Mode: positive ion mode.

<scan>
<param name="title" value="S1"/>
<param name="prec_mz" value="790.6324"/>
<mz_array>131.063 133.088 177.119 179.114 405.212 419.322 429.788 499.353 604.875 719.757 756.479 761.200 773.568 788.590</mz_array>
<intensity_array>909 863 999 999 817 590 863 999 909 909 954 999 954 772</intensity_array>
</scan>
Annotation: Best ion formula, uncertain: C44H89NO8P+. It comes off at 6.6 min.

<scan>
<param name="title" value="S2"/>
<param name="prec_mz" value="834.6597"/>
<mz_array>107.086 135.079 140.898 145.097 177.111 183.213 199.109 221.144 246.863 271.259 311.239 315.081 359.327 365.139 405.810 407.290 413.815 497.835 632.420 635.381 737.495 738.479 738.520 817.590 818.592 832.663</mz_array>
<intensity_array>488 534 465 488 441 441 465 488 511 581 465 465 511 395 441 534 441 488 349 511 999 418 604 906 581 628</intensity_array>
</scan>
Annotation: Best ion formula, uncertain: C53H88NO6+. It comes off at 6.7 min.

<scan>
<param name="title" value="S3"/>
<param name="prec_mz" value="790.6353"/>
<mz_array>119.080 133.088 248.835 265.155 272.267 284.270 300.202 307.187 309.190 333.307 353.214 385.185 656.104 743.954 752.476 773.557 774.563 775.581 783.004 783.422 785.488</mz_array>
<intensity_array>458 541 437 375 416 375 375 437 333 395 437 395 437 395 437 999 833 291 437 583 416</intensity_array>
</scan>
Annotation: Best ion formula, uncertain: C44H89NO8P+. This scan alone may not settle the call. It comes off at 6.8 min.

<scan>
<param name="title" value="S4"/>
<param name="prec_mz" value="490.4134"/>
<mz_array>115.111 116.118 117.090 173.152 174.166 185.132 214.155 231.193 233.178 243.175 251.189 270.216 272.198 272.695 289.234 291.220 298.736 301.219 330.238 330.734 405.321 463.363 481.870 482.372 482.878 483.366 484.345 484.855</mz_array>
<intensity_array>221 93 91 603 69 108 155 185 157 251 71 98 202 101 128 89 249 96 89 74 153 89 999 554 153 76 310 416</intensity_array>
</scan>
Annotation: Best ion formula, uncertain: C27H56NO6+. This scan alone may not settle the call. It comes off at 8.1 min.

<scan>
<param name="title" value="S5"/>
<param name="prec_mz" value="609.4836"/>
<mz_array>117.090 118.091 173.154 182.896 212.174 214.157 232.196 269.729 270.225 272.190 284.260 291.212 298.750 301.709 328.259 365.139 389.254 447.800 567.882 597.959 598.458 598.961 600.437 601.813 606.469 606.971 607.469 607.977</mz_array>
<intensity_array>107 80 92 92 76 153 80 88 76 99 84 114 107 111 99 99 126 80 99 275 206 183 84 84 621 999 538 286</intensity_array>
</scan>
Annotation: Best ion formula, uncertain: C35H65N2O6+. Another ion of the same compound would help confirm this. It comes off at 8.8 min.

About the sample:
Source: Homo sapiens
Mass spectrometer: maXis
Preparation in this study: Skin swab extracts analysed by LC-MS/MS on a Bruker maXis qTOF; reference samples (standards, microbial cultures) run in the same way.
Material: skin swab
Title: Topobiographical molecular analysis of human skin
